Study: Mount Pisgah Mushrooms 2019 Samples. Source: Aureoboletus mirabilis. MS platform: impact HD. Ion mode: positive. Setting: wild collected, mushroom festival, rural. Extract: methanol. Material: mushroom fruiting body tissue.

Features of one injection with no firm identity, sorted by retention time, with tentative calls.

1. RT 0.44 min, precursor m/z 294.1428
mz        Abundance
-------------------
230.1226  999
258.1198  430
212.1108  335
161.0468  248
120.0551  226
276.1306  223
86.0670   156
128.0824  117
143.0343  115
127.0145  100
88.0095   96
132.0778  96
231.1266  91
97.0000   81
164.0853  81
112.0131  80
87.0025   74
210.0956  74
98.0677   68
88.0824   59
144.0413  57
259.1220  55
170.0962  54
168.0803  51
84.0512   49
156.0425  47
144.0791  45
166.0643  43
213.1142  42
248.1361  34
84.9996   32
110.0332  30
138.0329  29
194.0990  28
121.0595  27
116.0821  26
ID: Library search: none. No confident formula. Mass differences fit H2O to 276.1306. Low-mass fragments fit 120.0551 C6H6N3+.

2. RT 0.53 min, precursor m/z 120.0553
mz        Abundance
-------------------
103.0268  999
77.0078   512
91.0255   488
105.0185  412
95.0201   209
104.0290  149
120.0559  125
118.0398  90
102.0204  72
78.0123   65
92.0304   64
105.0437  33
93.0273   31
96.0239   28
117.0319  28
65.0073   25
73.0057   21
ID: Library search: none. No confident formula. Low-mass fragments fit 118.0398 C6H4N3+.

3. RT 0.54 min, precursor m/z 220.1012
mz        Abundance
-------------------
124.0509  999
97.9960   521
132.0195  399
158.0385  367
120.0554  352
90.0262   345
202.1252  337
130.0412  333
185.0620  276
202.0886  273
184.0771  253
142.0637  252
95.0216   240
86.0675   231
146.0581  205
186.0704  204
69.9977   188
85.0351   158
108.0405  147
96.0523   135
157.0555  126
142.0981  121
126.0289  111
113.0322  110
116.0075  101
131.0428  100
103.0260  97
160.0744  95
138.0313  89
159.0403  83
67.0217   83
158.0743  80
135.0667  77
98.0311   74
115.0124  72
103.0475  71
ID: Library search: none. No confident formula.

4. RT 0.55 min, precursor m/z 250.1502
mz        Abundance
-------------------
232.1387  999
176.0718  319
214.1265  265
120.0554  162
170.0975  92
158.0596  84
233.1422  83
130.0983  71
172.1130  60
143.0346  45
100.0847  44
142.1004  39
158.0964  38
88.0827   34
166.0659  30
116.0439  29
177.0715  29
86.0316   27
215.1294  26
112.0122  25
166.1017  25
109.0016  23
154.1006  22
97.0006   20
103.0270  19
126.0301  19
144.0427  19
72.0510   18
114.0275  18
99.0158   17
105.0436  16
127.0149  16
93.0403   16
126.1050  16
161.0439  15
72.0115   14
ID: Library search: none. No confident formula. Mass differences fit H2O to 232.1387.

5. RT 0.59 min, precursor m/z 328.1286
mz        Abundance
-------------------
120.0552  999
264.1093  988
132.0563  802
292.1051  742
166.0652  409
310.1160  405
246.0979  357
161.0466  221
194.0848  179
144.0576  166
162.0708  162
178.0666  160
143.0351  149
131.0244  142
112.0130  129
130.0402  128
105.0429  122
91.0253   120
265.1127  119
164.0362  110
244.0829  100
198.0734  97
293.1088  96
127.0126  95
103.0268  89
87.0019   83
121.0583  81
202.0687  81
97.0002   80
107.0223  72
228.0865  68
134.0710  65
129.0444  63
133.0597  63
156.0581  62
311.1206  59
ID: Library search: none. No confident formula. Low-mass fragments fit 134.0710 C7H8N3+, 129.0444 C8H5N2+, 120.0552 C6H6N3+.

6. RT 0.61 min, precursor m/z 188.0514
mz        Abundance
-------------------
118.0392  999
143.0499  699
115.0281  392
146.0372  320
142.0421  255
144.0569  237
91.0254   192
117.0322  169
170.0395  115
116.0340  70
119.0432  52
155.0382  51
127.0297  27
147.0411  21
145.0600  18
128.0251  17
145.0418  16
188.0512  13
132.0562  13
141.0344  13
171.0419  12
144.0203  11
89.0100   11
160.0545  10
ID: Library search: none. No confident formula. Mass differences fit H2O to 170.0395.

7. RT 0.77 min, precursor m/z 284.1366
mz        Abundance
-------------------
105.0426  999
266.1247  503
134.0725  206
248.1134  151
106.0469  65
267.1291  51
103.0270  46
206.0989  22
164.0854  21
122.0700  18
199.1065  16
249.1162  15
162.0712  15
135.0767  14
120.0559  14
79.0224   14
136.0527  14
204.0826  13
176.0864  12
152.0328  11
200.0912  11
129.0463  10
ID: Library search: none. No confident formula. Mass differences fit H2O to 266.1247.

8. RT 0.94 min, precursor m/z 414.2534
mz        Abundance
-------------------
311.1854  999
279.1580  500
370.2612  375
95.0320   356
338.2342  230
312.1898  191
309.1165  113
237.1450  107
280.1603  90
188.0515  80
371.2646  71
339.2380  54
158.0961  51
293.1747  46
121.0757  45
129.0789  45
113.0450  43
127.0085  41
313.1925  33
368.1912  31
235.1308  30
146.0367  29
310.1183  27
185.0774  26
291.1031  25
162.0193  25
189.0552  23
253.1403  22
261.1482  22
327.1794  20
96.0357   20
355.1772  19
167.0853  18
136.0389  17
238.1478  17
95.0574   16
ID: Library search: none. No confident formula. Mass differences fit CO2 to 370.2612. Low-mass fragments fit 158.0961 C11H12N+.

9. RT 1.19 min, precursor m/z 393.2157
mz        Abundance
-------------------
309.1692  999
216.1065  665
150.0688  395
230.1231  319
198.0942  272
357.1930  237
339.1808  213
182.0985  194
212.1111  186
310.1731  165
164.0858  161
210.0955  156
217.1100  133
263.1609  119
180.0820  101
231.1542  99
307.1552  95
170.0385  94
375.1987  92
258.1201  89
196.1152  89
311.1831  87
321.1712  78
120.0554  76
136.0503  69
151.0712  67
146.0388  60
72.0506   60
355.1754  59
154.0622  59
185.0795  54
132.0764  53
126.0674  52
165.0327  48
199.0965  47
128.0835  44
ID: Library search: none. No confident formula. Mass differences fit 2 H2O to 357.1930. Low-mass fragments fit 120.0554 C6H6N3+.

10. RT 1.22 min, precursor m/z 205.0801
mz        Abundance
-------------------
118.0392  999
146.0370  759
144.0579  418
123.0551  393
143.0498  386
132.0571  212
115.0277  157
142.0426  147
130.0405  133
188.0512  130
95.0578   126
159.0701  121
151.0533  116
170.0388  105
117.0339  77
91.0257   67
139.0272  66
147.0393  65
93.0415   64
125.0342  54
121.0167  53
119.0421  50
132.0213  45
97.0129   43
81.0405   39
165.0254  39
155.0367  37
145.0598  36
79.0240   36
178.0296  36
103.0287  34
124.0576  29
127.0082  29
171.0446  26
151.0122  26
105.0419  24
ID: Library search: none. No confident formula.

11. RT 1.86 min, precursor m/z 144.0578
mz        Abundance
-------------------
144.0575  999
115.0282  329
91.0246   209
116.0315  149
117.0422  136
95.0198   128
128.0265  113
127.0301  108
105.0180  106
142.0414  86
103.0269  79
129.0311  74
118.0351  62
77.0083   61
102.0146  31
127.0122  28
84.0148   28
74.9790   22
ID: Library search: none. No confident formula. Mass differences fit NH3 to 127.0301.

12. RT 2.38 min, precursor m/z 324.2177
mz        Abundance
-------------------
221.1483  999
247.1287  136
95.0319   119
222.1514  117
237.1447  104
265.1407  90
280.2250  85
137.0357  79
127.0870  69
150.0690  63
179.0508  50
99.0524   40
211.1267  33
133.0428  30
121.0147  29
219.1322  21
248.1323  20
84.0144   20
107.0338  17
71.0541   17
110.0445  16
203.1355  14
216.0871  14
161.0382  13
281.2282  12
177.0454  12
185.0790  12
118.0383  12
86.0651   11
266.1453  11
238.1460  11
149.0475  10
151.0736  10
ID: Tentative composition C18H30NO4+. This scan alone may not settle the call. Some main peaks are unassigned, so the spectrum may be mixed.

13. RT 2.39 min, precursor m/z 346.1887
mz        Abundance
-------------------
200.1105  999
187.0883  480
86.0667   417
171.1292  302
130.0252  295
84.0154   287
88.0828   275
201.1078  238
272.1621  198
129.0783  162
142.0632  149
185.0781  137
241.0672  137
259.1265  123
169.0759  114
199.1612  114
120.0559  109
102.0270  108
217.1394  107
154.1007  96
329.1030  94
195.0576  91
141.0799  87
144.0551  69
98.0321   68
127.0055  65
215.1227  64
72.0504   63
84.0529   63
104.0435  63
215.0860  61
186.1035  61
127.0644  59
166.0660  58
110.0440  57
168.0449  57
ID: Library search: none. No confident formula. Low-mass fragments fit 166.0660 C12H8N+, 144.0551 C8H6N3+.

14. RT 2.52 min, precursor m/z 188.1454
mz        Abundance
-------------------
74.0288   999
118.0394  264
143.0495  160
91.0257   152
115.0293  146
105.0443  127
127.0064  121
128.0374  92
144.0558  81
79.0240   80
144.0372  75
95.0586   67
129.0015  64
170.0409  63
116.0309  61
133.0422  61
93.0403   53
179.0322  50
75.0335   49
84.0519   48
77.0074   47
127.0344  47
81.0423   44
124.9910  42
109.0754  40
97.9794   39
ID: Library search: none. No confident formula.

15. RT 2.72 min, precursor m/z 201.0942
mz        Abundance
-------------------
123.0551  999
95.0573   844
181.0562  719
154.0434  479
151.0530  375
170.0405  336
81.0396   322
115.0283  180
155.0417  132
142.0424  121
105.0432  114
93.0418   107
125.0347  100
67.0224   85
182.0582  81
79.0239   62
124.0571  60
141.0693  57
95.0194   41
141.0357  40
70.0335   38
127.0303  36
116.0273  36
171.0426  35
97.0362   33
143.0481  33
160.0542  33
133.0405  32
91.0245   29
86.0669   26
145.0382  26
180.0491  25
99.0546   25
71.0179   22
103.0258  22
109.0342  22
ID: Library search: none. No confident formula.

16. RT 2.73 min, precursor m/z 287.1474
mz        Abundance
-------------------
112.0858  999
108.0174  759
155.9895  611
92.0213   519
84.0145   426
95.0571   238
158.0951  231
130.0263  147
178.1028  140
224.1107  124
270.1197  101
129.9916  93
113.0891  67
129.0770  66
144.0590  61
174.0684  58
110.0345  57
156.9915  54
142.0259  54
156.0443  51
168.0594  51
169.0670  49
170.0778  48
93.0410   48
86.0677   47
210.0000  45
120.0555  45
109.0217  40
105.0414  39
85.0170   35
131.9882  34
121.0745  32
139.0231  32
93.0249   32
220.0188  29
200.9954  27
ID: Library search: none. No confident formula. Mass differences fit NH3 to 270.1197. Low-mass fragments fit 110.0345 C4H4N3O+.
